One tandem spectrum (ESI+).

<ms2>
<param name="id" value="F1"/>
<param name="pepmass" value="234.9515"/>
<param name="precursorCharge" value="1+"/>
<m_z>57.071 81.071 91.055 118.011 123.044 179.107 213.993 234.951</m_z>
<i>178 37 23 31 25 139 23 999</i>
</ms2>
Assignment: No annotation. Elutes at 0.8 min.

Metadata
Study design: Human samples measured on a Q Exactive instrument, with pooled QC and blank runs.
Run type: blank
Method: Q Exactive
Dataset: data grenoble-08-06-2020-blabla
Keywords: chu
